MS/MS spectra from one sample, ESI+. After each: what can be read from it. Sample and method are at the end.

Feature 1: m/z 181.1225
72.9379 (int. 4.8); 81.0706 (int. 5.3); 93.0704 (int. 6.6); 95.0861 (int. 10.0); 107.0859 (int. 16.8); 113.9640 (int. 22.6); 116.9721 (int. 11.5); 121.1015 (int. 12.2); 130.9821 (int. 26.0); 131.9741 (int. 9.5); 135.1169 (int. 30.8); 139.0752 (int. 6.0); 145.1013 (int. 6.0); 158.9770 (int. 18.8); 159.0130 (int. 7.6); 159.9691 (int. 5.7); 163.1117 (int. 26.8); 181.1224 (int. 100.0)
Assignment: Likely formula C11H16O2 ([M+H]+, ion C11H17O2+). Retention 7.2 min.

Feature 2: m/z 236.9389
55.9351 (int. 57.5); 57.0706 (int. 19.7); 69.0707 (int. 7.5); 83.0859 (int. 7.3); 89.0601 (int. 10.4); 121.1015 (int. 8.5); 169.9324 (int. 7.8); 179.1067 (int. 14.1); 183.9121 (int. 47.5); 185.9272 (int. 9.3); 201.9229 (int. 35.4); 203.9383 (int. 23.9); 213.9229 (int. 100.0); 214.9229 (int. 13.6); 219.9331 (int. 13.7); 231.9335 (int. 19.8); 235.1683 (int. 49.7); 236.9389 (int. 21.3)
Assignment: Likely inorganic or metal-containing ion. Estimated probability 0.80. Retention 7.2 min.

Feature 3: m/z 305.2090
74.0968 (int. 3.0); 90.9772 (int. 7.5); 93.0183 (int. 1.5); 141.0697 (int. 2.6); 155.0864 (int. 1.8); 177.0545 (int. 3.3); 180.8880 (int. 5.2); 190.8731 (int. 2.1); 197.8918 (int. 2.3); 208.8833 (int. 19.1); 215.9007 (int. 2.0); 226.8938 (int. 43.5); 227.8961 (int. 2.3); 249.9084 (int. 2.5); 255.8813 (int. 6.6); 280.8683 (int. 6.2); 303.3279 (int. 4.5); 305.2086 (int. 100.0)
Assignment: Fragments with one fitting formula: 74.0968 C4H12N+. No formula scored well. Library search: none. Retention 7.3 min.

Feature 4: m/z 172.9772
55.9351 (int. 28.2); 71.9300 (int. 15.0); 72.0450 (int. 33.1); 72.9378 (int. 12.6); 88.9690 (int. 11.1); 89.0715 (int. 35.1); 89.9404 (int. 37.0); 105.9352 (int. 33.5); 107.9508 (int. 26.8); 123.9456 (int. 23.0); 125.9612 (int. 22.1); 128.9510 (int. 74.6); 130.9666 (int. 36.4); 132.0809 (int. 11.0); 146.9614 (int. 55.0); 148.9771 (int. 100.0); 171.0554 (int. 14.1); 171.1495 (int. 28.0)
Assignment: Likely inorganic or metal-containing ion. Estimated probability 0.80. Retention 7.2 min.

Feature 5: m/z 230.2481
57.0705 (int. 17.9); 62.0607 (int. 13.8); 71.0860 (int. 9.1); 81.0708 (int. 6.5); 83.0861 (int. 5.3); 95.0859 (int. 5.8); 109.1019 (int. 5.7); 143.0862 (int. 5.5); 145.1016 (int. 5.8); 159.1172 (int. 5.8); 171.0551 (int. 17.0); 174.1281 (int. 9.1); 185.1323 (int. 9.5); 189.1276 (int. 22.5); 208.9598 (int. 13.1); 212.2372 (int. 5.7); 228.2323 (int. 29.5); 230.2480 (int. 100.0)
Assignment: Likely formula C14H31NO ([M+H]+, ion C14H32NO+). Retention 7.3 min.

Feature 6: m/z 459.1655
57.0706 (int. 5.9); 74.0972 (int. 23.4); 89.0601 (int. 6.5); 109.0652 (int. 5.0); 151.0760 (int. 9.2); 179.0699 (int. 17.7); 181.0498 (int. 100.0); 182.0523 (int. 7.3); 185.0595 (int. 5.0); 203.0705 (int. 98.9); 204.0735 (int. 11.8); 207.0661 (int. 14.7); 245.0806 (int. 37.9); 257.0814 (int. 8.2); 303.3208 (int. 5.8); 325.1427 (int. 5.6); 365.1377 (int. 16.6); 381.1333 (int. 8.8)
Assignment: Tentative composition C24H27O9+. Estimated probability 0.86. Retention 7.3 min.
Fragment ions: 57.0706: C4H9+; 89.0601: C4H9O2+; 109.0652: C7H9O+; 151.0760: C9H11O2+; 179.0699: C10H11O3+; 181.0498: C9H9O4+; 185.0595: C12H9O2+; 203.0705: C12H11O3+; 207.0661: C11H11O4+; 245.0806: C14H13O4+; 257.0814: C15H13O4+; 381.1333: C22H21O6+ (loss of C2H6O3)

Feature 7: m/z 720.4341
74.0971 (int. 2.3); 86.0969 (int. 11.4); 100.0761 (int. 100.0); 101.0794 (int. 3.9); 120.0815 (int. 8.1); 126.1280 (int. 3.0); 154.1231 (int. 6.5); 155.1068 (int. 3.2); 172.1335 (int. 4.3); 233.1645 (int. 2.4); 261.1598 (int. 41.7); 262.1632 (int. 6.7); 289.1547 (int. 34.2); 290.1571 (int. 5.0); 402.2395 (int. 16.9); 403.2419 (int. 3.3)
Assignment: [M+H]+ of C40H57N5O7; probably Carfilzomib, CC(C)CC(NC(=O)C(CCc1ccccc1)NC(=O)CN1CCOCC1)C(=O)NC(Cc1ccccc1)C(=O)NC(CC(C)C)C(=O)C1(C)CO1 or a near isomer. Estimated probability 0.80. Retention 7.3 min.
Fragment ions: 86.0969: C5H12N+; 100.0761: C5H10NO+; 120.0815: C8H10N+; 154.1231: C9H16NO+; 172.1335: C9H18NO2+; 261.1598: C15H21N2O2+; 289.1547: C16H21N2O3+; 402.2395: C22H32N3O4+
Ranked candidates for C40H57N5O7 [M+H]+: Carfilzomib, CC(C)CC(NC(=O)C(CCc1ccccc1)NC(=O)CN1CCOCC1)C(=O)NC(Cc1ccccc1)C(=O)NC(CC(C)C)C(=O)C1(C)CO1, p=0.80; other, p=0.20

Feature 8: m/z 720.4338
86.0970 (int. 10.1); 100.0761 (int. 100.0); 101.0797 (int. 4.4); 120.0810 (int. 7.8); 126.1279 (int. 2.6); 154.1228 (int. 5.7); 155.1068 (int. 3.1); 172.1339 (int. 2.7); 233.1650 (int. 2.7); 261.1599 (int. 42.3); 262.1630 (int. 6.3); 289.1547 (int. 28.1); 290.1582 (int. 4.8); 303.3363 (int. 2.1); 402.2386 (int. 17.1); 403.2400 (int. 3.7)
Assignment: [M+H]+ of C40H57N5O7; probably Carfilzomib, CC(C)CC(NC(=O)C(CCc1ccccc1)NC(=O)CN1CCOCC1)C(=O)NC(Cc1ccccc1)C(=O)NC(CC(C)C)C(=O)C1(C)CO1 or a near isomer. Estimated probability 0.80. Retention 7.2 min.
Fragment ions: 86.0970: C5H12N+; 100.0761: C5H10NO+; 120.0810: C8H10N+; 154.1228: C9H16NO+; 261.1599: C15H21N2O2+; 289.1547: C16H21N2O3+; 402.2386: C22H32N3O4+
Ranked candidates for C40H57N5O7 [M+H]+: Carfilzomib, CC(C)CC(NC(=O)C(CCc1ccccc1)NC(=O)CN1CCOCC1)C(=O)NC(Cc1ccccc1)C(=O)NC(CC(C)C)C(=O)C1(C)CO1, p=0.80; other, p=0.20

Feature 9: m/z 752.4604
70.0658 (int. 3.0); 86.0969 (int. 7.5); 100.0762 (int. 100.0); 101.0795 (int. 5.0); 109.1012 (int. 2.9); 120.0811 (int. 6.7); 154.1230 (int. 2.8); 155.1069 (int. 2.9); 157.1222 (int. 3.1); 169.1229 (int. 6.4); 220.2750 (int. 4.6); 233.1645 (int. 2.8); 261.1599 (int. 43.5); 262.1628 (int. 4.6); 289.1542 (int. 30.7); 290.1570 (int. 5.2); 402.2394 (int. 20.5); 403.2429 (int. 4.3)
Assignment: [M+H]+ of C41H61N5O8; a weak lead is CC(C)CC(NC(=O)C(Cc1ccccc1)NC(=O)C(CC(C)(C)C)NC(=O)C(CCc1ccccc1)NC(=O)CN1CCOCC1)C(=O)C(C)(O)CO or something close to it. Estimated probability 0.52. Retention 7.2 min.
Fragment ions: 86.0969: C5H12N+; 100.0762: C5H10NO+; 120.0811: C8H10N+; 169.1229: C10H17O2+; 261.1599: C15H21N2O2+; 402.2394: C22H32N3O4+

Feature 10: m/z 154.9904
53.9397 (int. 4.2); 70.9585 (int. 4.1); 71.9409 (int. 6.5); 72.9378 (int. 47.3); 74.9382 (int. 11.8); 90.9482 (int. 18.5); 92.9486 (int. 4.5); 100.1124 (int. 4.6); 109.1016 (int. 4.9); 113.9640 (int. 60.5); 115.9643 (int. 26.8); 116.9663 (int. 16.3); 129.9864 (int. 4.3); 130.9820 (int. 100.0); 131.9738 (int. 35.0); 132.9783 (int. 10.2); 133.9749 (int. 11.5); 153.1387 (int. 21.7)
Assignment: Likely inorganic or metal-containing ion. Estimated probability 0.80. Retention 7.2 min.

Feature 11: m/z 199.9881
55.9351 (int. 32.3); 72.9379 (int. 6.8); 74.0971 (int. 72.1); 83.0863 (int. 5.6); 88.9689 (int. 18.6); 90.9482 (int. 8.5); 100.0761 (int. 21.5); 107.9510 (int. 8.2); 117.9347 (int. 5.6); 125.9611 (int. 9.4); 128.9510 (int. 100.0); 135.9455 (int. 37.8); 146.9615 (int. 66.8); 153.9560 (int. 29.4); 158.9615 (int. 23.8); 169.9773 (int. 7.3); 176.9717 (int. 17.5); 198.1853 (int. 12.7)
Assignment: Likely inorganic or metal-containing ion. Estimated probability 0.80. Retention 7.3 min.

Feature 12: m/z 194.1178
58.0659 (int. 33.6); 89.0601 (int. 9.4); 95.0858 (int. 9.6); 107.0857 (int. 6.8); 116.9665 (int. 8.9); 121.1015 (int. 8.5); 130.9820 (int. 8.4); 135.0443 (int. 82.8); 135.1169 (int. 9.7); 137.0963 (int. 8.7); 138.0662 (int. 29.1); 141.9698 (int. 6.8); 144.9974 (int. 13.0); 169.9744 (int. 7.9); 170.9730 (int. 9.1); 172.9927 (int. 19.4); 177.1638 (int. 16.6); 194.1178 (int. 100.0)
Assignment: Likely formula C11H15NO2 ([M+H]+, ion C11H16NO2+). Estimated probability 0.83. Retention 7.2 min.
Fragment ions: 58.0659: C3H8N+; 95.0858: C7H11+ (loss of C4H5NO2); 107.0857: C8H11+ (loss of C3H5NO2); 121.1015: C9H13+ (loss of C2H3NO2); 135.0443: C8H7O2+ (loss of C3H9N); 135.1169: C10H15+ (loss of CHNO2); 137.0963: C9H13O+ (loss of C2H3NO); 194.1178: C11H16NO2+ precursor
Ranked candidates for C11H15NO2 [M+H]+: 1,3-Benzodioxolylbutanamine, CCC(N)Cc1ccc2c(c1)OCO2, p=0.15; CNC(C)Cc1cccc(C(=O)O)c1 (in silico), p=0.03; other, p=0.82

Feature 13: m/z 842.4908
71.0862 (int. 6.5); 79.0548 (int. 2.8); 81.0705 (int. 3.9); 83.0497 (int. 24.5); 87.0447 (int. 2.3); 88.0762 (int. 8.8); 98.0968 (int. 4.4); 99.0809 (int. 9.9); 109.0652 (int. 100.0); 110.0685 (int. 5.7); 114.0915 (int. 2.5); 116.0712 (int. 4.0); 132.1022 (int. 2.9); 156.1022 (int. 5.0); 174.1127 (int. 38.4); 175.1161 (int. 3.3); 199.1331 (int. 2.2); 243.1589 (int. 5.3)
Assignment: [M+H]+ of C43H71NO15; a weak lead is CCCCCC(=O)OC1C(C)OC(OC2C(C)OC(OC3C(CC=O)CC(C)C(O)C=CC=CCC(C)OC(=O)CC(OC(C)=O)C3OC)C(O)C2N(C)C)CC1(C)O or something close to it. Likely class: Carboxylic acids and derivatives. Estimated probability 0.53. Retention 7.2 min.
Fragment ions: 71.0862: C5H11+; 83.0497: C5H7O+; 88.0762: C4H10NO+; 98.0968: C6H12N+; 99.0809: C6H11O+; 109.0652: C7H9O+; 116.0712: C5H10NO2+; 156.1022: C8H14NO2+; 174.1127: C8H16NO3+; 243.1589: C13H23O4+
Ranked candidates for C43H71NO15 [M+H]+: CCCCCC(=O)OC1C(C)OC(OC2C(C)OC(OC3C(CC=O)CC(C)C(O)C=CC=CCC(C)OC(=O)CC(OC(C)=O)C3OC)C(O)C2N(C)C)CC1(C)O, p=0.16; COC1C(OC(C)=O)CC(=O)OC(C)CC=CC=CC(O)C(C)CC(CC=O)C1OC1OC(C)C(OC2CC(C)(O)C(OC(=O)CCC(C)C)C(C)O2)C(N(C)C)C1O, p=0.10; CCC(=O)OC1CC(=O)OC(C)CC=CC=CC(O)C(C)CC(CC=O)C(OC2OC(C)C(OC3CC(C)(O)C(OC(=O)CC(C)C)C(C)O3)C(N(C)C)C2O)C1OC, p=0.03; other, p=0.71

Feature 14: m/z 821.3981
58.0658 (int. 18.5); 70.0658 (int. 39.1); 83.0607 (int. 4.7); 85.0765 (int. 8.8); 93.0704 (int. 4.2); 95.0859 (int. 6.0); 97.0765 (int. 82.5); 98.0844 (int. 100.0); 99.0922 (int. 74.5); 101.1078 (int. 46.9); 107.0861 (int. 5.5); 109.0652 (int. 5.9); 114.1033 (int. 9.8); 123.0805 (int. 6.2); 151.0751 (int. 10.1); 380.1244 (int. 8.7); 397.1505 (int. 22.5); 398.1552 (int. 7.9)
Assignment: Tentatively COC1C=COC2(C)Oc3c(C)c(O)c4c(c3C2=O)C(=O)C(C=NN2CCN(C)CC2)=C(NC(=O)C(C)=CC=CC(C)C(O)C(C)C(O)C(C)C(OC(C)=O)C1C)C4=O (C43H56N4O12, [M+H]+). Likely class: Naphthofurans. Estimated probability 0.65. Retention 7.3 min.
Fragment ions: 58.0658: C3H8N+; 70.0658: C4H8N+; 83.0607: C4H7N2+; 85.0765: C4H9N2+; 93.0704: C7H9+; 95.0859: C7H11+; 97.0765: C5H9N2+; 99.0922: C5H11N2+; 101.1078: C5H13N2+; 107.0861: C8H11+; 109.0652: C7H9O+; 114.1033: C5H12N3+; 123.0805: C8H11O+; 151.0751: C9H11O2+; 380.1244: C20H18N3O5+
Ranked candidates for C43H56N4O12 [M+H]+: COC1C=COC2(C)Oc3c(C)c(O)c4c(c3C2=O)C(=O)C(C=NN2CCN(C)CC2)=C(NC(=O)C(C)=CC=CC(C)C(O)C(C)C(O)C(C)C(OC(C)=O)C1C)C4=O, p=0.65; other, p=0.35

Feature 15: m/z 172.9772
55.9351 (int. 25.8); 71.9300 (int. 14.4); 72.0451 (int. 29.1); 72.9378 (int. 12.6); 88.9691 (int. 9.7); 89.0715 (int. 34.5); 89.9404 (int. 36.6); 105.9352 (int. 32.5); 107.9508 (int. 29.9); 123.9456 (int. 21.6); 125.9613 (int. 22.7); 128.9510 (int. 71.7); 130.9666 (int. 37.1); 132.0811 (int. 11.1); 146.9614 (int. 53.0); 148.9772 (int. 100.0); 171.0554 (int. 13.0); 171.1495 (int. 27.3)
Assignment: Likely inorganic or metal-containing ion. Estimated probability 0.80. Retention 7.3 min.

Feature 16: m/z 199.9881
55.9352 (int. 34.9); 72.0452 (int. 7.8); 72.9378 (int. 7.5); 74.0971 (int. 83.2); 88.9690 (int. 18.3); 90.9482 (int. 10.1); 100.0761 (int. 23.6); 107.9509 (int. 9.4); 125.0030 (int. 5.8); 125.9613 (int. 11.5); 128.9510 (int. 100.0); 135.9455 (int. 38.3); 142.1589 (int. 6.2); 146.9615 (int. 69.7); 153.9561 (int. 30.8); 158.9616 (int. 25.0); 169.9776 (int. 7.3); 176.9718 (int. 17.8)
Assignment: Likely inorganic or metal-containing ion. Estimated probability 0.80. Retention 7.2 min.

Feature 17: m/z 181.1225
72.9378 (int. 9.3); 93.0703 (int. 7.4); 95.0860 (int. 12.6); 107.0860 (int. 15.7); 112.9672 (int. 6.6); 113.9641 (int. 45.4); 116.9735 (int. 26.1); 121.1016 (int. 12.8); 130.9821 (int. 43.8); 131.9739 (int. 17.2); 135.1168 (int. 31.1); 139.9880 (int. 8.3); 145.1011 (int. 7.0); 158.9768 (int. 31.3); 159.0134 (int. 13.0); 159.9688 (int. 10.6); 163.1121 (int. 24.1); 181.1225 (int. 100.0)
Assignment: Likely formula C11H16O2 ([M+H]+, ion C11H17O2+). Retention 7.3 min.

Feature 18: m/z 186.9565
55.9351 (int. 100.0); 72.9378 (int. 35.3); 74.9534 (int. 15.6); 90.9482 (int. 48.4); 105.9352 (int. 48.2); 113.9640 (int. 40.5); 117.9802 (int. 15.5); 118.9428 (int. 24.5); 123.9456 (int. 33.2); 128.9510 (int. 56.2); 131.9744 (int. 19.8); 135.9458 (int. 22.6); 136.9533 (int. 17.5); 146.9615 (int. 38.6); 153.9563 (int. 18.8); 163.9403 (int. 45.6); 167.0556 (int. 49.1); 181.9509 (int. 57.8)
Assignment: Likely inorganic or metal-containing ion. Estimated probability 0.80. Retention 7.3 min.

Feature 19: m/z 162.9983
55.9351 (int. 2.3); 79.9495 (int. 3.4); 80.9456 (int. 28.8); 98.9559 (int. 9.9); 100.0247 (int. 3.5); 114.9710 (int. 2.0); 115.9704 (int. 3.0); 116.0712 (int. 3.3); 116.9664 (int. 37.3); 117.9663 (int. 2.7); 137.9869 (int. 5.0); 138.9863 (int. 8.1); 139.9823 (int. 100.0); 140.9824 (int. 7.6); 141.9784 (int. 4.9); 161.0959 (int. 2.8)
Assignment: Likely inorganic or metal-containing ion. Estimated probability 0.80. Retention 7.2 min.

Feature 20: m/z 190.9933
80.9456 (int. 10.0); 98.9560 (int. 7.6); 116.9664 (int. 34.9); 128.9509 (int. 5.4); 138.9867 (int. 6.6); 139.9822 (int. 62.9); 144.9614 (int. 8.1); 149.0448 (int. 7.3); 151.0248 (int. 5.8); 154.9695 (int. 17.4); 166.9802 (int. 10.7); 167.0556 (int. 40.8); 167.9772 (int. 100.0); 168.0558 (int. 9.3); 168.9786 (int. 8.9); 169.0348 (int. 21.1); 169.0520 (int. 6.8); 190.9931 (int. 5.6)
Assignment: Likely inorganic or metal-containing ion. Estimated probability 0.80. Retention 7.3 min.

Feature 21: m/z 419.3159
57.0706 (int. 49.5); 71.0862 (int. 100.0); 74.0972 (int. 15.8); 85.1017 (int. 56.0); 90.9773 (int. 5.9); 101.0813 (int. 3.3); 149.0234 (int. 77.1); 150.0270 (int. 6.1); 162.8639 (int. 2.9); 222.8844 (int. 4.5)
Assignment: Likely formula C26H42O4 ([M+H]+, ion C26H43O4+). Estimated probability 0.97. Retention 7.2 min.
Fragment ions: 57.0706: C4H9+; 71.0862: C5H11+; 85.1017: C6H13+; 149.0234: C8H5O3+
Ranked candidates for C26H42O4 [M+H]+: Diisononyl phthalate, CC(C)CCCCCCOC(=O)c1ccccc1C(=O)OCCCCCCC(C)C, p=0.30; Bis(3,5,5-trimethylhexyl) phthalate, CC(CCOC(=O)c1ccccc1C(=O)OCCC(C)CC(C)(C)C)CC(C)(C)C, p=0.05; bis(2,4-dimethylheptyl) benzene-1,2-dicarboxylate, CCCC(C)CC(C)COC(=O)c1ccccc1C(=O)OCC(C)CC(C)CCC, p=0.03; other, p=0.62

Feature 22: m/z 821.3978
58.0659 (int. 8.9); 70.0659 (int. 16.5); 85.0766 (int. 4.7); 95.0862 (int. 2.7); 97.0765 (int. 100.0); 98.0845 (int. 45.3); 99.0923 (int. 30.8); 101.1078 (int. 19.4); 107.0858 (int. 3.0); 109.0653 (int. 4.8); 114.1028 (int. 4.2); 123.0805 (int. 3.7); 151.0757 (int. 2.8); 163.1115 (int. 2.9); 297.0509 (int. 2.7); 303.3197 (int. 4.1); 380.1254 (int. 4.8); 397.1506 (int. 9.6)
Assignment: Tentatively COC1C=COC2(C)Oc3c(C)c(O)c4c(c3C2=O)C(=O)C(C=NN2CCN(C)CC2)=C(NC(=O)C(C)=CC=CC(C)C(O)C(C)C(O)C(C)C(OC(C)=O)C1C)C4=O (C43H56N4O12, [M+H]+). Likely class: Naphthofurans. Estimated probability 0.64. Retention 7.2 min.
Fragment ions: 58.0659: C3H8N+; 70.0659: C4H8N+; 85.0766: C4H9N2+; 97.0765: C5H9N2+; 99.0923: C5H11N2+; 101.1078: C5H13N2+; 109.0653: C7H9O+; 114.1028: C5H12N3+; 380.1254: C20H18N3O5+
Ranked candidates for C43H56N4O12 [M+H]+: COC1C=COC2(C)Oc3c(C)c(O)c4c(c3C2=O)C(=O)C(C=NN2CCN(C)CC2)=C(NC(=O)C(C)=CC=CC(C)C(O)C(C)C(O)C(C)C(OC(C)=O)C1C)C4=O, p=0.64; other, p=0.36

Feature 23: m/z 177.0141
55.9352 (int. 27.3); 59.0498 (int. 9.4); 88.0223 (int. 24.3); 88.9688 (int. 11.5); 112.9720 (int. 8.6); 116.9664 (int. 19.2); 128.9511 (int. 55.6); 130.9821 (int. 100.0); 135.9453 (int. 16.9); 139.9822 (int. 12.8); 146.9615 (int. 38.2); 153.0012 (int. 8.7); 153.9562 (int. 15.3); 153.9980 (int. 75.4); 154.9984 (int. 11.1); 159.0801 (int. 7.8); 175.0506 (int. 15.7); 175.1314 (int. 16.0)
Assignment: Likely inorganic or metal-containing ion. A better scan would help confirm this. Estimated probability 0.78. Retention 7.2 min.

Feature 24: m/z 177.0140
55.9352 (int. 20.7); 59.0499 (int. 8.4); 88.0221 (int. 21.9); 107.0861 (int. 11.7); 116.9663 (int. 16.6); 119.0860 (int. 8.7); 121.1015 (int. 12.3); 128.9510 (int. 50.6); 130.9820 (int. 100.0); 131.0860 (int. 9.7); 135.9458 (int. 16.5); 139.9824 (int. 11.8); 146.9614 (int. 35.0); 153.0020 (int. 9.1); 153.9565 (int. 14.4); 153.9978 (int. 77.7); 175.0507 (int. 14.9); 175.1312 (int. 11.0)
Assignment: Likely inorganic or metal-containing ion. A better scan would help confirm this. Estimated probability 0.78. Retention 7.3 min.

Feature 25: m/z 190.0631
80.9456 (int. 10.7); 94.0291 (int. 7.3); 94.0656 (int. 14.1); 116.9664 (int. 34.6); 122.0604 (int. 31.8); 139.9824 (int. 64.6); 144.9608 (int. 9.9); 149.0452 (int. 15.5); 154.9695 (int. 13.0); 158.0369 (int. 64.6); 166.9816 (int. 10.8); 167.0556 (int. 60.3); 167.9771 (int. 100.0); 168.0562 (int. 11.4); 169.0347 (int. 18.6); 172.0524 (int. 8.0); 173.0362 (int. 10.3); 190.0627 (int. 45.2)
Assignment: Composition C8H13ClNO2+; not identified further. A better scan would help confirm this. Much of the strong signal is not assigned to this ion. Retention 7.2 min.

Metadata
MS platform: Q Exactive HF
Preparation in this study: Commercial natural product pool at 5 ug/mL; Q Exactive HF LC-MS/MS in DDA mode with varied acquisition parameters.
Dose: 5 ug/mL
Method: DDA, isolation window setting 4
Material: commercial natural products pool
Project: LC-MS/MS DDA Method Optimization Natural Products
Keywords: Natural compounds, Parameters, DDA
Repository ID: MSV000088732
